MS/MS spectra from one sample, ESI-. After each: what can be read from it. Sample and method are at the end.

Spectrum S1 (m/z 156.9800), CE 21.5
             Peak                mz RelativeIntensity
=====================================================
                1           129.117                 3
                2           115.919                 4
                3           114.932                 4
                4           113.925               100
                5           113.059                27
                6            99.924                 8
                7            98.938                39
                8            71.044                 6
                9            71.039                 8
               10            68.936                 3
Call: Reads as inorganic or metal-containing ion. Confidence 0.80. Observed at 0.7 min.

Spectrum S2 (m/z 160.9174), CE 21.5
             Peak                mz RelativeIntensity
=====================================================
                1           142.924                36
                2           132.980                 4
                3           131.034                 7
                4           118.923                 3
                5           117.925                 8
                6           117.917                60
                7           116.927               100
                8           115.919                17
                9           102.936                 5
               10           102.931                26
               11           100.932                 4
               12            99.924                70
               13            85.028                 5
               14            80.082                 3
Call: Reads as inorganic or metal-containing ion. Confidence 0.80. The spectrum may be mixed. Observed at 0.7 min.

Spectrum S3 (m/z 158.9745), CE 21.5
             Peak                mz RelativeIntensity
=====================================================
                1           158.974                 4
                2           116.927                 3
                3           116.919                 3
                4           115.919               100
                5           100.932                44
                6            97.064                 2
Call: Reads as inorganic or metal-containing ion. Confidence 0.80. Observed at 0.8 min.

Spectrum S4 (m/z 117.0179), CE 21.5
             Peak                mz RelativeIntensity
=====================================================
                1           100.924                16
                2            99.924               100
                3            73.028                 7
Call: Reads as inorganic or metal-containing ion. Confidence 0.80. The spectrum may be mixed. Observed at 0.7 min.

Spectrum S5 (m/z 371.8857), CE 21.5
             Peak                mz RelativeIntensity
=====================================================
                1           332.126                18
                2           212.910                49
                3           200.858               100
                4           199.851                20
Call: Reads as inorganic or metal-containing ion. A better scan would help confirm this. Confidence 0.78. Observed at 0.7 min.

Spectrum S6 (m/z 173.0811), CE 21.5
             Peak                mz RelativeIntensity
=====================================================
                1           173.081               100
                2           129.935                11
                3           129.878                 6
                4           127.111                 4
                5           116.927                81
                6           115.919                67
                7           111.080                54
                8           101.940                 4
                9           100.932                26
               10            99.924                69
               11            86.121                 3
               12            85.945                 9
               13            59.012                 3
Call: Reads as inorganic or metal-containing ion. Confidence 0.80. Observed at 0.7 min.

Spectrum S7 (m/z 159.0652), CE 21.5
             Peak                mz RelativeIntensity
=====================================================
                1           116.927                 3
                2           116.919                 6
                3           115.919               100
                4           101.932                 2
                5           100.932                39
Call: Reads as inorganic or metal-containing ion. Confidence 0.80. The spectrum may be mixed. Observed at 0.7 min.

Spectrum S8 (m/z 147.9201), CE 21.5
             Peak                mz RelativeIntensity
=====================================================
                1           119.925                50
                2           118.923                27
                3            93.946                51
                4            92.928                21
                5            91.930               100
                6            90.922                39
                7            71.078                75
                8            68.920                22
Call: Reads as inorganic or metal-containing ion. Confidence 0.80. Observed at 0.7 min.

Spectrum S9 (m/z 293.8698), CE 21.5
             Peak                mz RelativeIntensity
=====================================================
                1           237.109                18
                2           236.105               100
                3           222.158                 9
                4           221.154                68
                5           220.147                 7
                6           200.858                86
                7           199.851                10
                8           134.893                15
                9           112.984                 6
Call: Reads as inorganic or metal-containing ion. Confidence 0.80. The spectrum may be mixed. Observed at 0.7 min.

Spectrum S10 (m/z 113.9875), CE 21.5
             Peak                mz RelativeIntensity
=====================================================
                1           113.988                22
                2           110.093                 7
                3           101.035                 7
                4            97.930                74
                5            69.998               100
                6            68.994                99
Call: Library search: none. Formula: undetermined. Neutral losses: CO2 to 69.998. The spectrum may be mixed. Observed at 0.7 min.

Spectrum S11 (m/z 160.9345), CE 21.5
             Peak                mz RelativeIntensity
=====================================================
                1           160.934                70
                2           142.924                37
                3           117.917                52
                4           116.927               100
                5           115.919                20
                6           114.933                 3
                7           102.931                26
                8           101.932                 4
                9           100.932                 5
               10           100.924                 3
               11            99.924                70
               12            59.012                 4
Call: Reads as inorganic or metal-containing ion. Confidence 0.80. The spectrum may be mixed. Observed at 0.7 min.

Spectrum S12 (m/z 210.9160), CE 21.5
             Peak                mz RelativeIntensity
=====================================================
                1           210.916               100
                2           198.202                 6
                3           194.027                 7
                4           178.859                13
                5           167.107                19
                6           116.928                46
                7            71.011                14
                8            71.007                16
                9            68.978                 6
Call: Reads as inorganic or metal-containing ion. Confidence 0.80. Observed at 0.7 min.

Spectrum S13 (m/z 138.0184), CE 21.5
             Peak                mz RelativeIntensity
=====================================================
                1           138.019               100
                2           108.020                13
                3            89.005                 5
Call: Reads as inorganic or metal-containing ion. A better scan would help confirm this. Confidence 0.78. Observed at 0.7 min.

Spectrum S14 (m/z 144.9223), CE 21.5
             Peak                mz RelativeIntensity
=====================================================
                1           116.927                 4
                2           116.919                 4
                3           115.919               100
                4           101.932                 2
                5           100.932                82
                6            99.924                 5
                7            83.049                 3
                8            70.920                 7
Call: Reads as inorganic or metal-containing ion. Confidence 0.80. Observed at 0.7 min.

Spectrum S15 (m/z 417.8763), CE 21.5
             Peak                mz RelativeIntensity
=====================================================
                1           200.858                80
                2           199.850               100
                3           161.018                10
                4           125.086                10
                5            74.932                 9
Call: Reads as inorganic or metal-containing ion. Confidence 0.65. Observed at 0.7 min.

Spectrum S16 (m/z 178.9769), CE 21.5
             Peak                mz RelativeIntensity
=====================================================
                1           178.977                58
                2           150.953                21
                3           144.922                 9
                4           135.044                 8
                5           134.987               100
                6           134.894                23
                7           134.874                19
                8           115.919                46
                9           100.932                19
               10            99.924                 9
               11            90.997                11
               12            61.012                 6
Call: Reads as inorganic or metal-containing ion. Confidence 0.80. Observed at 0.7 min.

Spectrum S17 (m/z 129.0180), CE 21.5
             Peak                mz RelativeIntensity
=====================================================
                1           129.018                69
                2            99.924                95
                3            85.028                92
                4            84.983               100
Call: Reads as inorganic or metal-containing ion. A better scan would help confirm this. Confidence 0.78. The spectrum may be mixed. Observed at 0.7 min.

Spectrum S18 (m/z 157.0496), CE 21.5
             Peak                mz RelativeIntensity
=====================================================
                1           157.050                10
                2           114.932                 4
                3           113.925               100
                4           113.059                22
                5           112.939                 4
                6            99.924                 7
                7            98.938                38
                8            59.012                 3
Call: Reads as inorganic or metal-containing ion. Confidence 0.80. The spectrum may be mixed. Observed at 0.7 min.

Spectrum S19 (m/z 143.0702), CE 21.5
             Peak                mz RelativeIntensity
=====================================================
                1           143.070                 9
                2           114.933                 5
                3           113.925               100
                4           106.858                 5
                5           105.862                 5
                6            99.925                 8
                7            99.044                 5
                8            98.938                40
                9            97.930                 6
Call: Reads as inorganic or metal-containing ion. Confidence 0.80. The spectrum may be mixed. Observed at 0.7 min.

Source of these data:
Sample origin: Solanum lycopersicum
Acquired on: Thermo Q Exactive Plus Orbitrap
Run details: extract: isopropanol/chloroform/methanol lipid extraction; strain: Moneymaker; treatment: hypoxia (48 h waterlogging); method: C30 reversed phase, negative mode; material: roots
Data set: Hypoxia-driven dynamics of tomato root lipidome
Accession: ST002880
